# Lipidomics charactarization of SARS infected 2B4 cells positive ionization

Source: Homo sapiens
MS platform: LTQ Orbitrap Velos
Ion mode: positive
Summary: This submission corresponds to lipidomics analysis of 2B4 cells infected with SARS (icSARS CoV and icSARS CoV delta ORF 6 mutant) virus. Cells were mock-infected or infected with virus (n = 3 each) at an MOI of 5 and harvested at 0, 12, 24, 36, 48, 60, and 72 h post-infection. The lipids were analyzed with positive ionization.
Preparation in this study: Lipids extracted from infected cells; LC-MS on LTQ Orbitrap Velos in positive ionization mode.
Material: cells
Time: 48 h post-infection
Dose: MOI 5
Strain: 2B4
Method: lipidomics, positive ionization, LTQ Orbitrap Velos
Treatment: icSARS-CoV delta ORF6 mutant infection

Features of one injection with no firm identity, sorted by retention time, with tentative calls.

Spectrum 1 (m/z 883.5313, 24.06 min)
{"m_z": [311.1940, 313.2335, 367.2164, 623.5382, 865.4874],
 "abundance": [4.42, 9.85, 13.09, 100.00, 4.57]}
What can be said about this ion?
Likely the lipid PI 38:6 (C47H79O13P, [M+H]+). This scan alone may not settle the call.

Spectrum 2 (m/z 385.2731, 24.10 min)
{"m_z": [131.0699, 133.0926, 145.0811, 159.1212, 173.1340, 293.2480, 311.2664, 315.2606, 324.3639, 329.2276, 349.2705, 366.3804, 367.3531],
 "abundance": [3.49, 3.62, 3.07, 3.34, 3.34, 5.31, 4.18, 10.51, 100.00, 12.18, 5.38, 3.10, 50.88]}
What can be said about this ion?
Ion formula C25H37O3+; adduct and structure open. This scan alone may not settle the call. Much of the strong signal is not assigned to this ion.

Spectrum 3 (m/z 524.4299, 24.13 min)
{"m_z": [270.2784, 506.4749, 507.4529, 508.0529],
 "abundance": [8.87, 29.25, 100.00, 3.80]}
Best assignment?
Best ion formula, uncertain: C31H58NO5+. This scan alone may not settle the call. Much of the strong signal is not assigned to this ion.
